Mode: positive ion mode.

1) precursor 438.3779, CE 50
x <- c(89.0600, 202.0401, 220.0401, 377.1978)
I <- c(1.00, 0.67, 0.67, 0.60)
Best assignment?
Composition C23H52NO6+; not identified further. A better scan would help confirm this. Retention time: 65 s.

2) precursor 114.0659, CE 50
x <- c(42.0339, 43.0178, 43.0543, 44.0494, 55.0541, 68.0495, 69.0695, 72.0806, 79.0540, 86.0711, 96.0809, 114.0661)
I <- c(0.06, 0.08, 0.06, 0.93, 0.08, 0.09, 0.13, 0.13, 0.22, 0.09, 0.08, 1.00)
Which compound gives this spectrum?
Likely Creatinine, CN1CC(=O)NC1=N (C4H7N3O, [M+H]+). The spectrum may be mixed. Retention time: 64 s.
Peaks: m/z 114.0661 C4H8N3O+ precursor; m/z 86.0711 C3H8N3+ (loss of CO); m/z 44.0494 C2H6N+ (loss of C2H2N2O); m/z 43.0543 C3H7+ (loss of CHN3O); m/z 43.0178 C2H3O+ (loss of C2H5N3); m/z 42.0339 C2H4N+ (loss of C2H4N2O)
Ranked candidates for C4H7N3O [M+H]+: Creatinine, CN1CC(=O)NC1=N (82%); not listed (18%)

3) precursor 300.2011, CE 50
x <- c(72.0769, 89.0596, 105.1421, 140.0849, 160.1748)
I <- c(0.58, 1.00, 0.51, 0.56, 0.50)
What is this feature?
Best ion formula, uncertain: C12H30NO7+. A better scan would help confirm this. Much of the strong signal is not assigned to this ion. Retention time: 66 s.

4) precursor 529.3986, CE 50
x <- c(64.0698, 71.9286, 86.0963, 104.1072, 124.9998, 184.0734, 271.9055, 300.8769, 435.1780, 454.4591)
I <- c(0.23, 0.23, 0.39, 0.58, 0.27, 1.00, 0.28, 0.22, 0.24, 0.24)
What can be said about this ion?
Small ions: 104.1072 C5H14NO+, 86.0963 C5H12N+. Candidate ion formulas, none certain: C32H53N2O4+ (score 0.18, explains 41%). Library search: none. Retention time: 61 s.

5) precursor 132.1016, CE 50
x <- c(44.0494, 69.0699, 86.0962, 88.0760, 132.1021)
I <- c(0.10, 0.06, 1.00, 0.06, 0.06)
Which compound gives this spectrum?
[M+H]+ of C6H13NO2; probably Leucine, CC(C)CC(N)C(=O)O or a near isomer. Retention time: 64 s.
Peaks: m/z 132.1021 C6H14NO2+ precursor; m/z 88.0760 C4H10NO+ (loss of C2H4O); m/z 86.0962 C5H12N+ (loss of CH2O2); m/z 69.0699 C5H9+ (loss of CH5NO2); m/z 44.0494 C2H6N+ (loss of C4H8O2)
Ranked candidates for C6H13NO2 [M+H]+: Leucine, CC(C)CC(N)C(=O)O (82%); not listed (18%)

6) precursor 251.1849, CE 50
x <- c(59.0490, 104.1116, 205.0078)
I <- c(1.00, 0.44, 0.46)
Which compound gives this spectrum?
Best ion formula, uncertain: C12H27O5+. Retention time: 67 s.
Peaks: m/z 59.0490 C3H7O+ (loss of C9H20O4)
Ranked candidates for C12H26O5 [M+H]+: Tetrapropylene glycol, CC(O)COC(C)COC(C)COC(C)CO (37%); not listed (63%)

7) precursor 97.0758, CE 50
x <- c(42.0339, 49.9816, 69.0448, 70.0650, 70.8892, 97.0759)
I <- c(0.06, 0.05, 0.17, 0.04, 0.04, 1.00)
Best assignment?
C5H9N2+; most likely C5H8N2 as [M+H]+. No structure assigned. The spectrum may be mixed. Retention time: 67 s.
Peaks: m/z 97.0759 C5H9N2+ precursor; m/z 70.0650 C4H8N+ (loss of HCN); m/z 69.0448 C3H5N2+ (loss of C2H4); m/z 42.0339 C2H4N+ (loss of C3H5N)
Ranked candidates for C5H8N2 [M+H]+: (1-methylcyclopropyl)cyanamide, CC1(NC#N)CC1 (6%); 2-(ethylamino)prop-2-enenitrile, C=C(C#N)NCC (3%); 1-(2H-azirin-3-yl)azetidine, C1CN(C2=NC2)C1 (3%); not listed (88%)

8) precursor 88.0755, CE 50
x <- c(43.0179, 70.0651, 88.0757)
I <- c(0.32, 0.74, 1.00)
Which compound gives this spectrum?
C4H10NO+; most likely C4H9NO as [M+H]+. No structure assigned. Retention time: 59 s.
Peaks: m/z 88.0757 C4H10NO+ precursor; m/z 70.0651 C4H8N+ (loss of H2O); m/z 43.0179 C2H3O+ (loss of C2H7N)
Ranked candidates for C4H9NO [M+H]+: Dimethylacetamide, CC(=O)N(C)C (12%); 3-aminobutan-2-one, CC(=O)C(C)N (7%); pyrrolidin-3-ol, OC1CCNC1 (4%); 2-(1-Aziridinyl)ethanol, OCCN1CC1 (3%); not listed (74%)

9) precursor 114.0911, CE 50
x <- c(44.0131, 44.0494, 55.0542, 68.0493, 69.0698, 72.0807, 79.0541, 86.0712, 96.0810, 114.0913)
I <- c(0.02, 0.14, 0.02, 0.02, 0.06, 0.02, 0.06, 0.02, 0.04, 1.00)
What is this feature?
Likely Caprolactam, OC1=NCCCCC1 (C6H11NO, [M+H]+). Retention time: 61 s.
Peaks: m/z 114.0913 C6H12NO+ precursor; m/z 96.0810 C6H10N+ (loss of H2O); m/z 79.0541 C6H7+ (loss of H2O + NH3); m/z 72.0807 C4H10N+ (loss of C2H2O); m/z 69.0698 C5H9+ (loss of CH3NO); m/z 68.0493 C4H6N+ (loss of C2H6O); m/z 55.0542 C4H7+ (loss of C2H5NO); m/z 44.0494 C2H6N+ (loss of C4H6O); m/z 44.0131 CH2NO+ (loss of C5H10)
Ranked candidates for C6H11NO [M+H]+: Caprolactam, OC1=NCCCCC1 (78%); Cyclohexanone oxime, ON=C1CCCCC1 (9%); not listed (13%)

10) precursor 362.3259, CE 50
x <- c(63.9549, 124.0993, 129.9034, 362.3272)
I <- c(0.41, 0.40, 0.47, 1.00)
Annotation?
Composition C20H44NO4+; not identified further. A better scan would help confirm this. Much of the strong signal is not assigned to this ion. Retention time: 60 s.

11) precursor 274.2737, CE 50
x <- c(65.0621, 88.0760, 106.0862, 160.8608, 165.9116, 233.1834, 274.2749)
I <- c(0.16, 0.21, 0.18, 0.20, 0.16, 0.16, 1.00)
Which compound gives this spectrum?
Composition C16H36NO2+; not identified further. Retention time: 60 s.

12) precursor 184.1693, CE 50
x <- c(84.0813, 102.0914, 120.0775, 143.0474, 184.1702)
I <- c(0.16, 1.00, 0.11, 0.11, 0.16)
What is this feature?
C11H22NO+; most likely C11H21NO as [M+H]+. No structure assigned. Retention time: 59 s.
Peaks: m/z 184.1702 C11H22NO+ precursor; m/z 102.0914 C5H12NO+ (loss of C6H10); m/z 84.0813 C5H10N+ (loss of C6H12O)

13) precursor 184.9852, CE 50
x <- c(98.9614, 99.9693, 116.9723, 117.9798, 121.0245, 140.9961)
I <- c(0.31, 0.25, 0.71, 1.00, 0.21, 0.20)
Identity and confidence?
Reads as inorganic or metal-containing ion. Retention time: 63 s.

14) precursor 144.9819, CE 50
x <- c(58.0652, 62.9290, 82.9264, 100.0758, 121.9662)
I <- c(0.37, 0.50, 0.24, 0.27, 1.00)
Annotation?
Reads as inorganic or metal-containing ion. The spectrum may be mixed. Retention time: 67 s.

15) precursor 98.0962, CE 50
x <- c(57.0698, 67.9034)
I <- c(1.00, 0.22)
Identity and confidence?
Composition C6H12N+; not identified further. A better scan would help confirm this. Retention time: 63 s.
Peaks: m/z 57.0698 C4H9+ (loss of C2H3N)

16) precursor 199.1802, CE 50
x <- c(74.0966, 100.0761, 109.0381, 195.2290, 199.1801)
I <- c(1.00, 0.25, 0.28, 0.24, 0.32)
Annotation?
C11H23N2O+; most likely C11H22N2O as [M+H]+. No structure assigned. Retention time: 60 s.
Peaks: m/z 199.1801 C11H23N2O+ precursor; m/z 100.0761 C5H10NO+ (loss of C6H13N); m/z 74.0966 C4H12N+ (loss of C7H11NO)
Ranked candidates for C11H22N2O [M+H]+: 3-cyclohexyl-1,1-diethylurea, CCN(CC)C(=O)NC1CCCCC1 (37%); not listed (63%)

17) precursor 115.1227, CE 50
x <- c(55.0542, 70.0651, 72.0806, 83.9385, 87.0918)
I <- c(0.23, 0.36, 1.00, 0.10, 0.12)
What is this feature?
C6H15N2+; most likely C6H14N2 as [M+H]+. No structure assigned. The spectrum may be mixed. Retention time: 63 s.
Peaks: m/z 87.0918 C4H11N2+ (loss of C2H4); m/z 72.0806 C4H10N+ (loss of C2H5N); m/z 70.0651 C4H8N+ (loss of C2H7N); m/z 55.0542 C4H7+ (loss of C2H8N2)
Ranked candidates for C6H14N2 [M+H]+: 2,4,5-trimethylimidazolidine, CC1NC(C)C(C)N1 (5%); 2-methyl-1,3-diazepane, CC1NCCCCN1 (4%); N'-ethenylbutane-1,4-diamine, C=CNCCCCN (4%); 2-(aziridin-1-yl)-2-methylpropan-1-amine, CC(C)(CN)N1CC1 (3%); not listed (84%)

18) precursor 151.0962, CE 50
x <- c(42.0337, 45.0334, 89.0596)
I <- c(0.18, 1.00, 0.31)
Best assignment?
Tentatively Triethylene glycol, OCCOCCOCCO (C6H14O4, [M+H]+). Retention time: 63 s.
Peaks: m/z 89.0596 C4H9O2+ (loss of C2H6O2); m/z 45.0334 C2H5O+ (loss of C4H10O3)
Ranked candidates for C6H14O4 [M+H]+: Triethylene glycol, OCCOCCOCCO (55%); not listed (45%)

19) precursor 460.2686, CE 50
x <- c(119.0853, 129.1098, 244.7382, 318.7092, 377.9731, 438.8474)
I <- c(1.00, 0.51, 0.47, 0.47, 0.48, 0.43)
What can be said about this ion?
Best ion formula, uncertain: C26H38NO6+. A better scan would help confirm this. Much of the strong signal is not assigned to this ion. Retention time: 61 s.

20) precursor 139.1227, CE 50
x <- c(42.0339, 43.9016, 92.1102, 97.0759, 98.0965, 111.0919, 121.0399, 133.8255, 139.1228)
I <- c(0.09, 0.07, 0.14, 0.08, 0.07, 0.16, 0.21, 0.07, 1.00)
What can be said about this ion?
Composition C8H15N2+; not identified further. Retention time: 63 s.

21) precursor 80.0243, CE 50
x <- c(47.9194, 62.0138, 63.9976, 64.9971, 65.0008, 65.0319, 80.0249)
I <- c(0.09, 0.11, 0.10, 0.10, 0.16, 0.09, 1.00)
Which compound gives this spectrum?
Composition C2H7OS+; not identified further. The selected precursor is its M+1 isotope peak. The spectrum may be mixed. Retention time: 66 s.

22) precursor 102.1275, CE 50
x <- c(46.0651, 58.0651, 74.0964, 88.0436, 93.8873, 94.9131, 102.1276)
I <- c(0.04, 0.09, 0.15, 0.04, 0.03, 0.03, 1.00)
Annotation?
[M+H]+ of C6H15N; a weak lead is Triethylamine, CCN(CC)CC or something close to it. Retention time: 64 s.
Peaks: m/z 102.1276 C6H16N+ precursor; m/z 74.0964 C4H12N+ (loss of C2H4); m/z 58.0651 C3H8N+ (loss of C3H8); m/z 46.0651 C2H8N+ (loss of C4H8)
Ranked candidates for C6H15N [M+H]+: Triethylamine, CCN(CC)CC (47%); not listed (53%)

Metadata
Sample origin: Homo sapiens (uninfected)
Mass spectrometer: Thermo Orbitrap Exploris 240
Health: uninfected
Time: 8 h
Material: red blood cells
Treatment: vehicle (DMSO)
Run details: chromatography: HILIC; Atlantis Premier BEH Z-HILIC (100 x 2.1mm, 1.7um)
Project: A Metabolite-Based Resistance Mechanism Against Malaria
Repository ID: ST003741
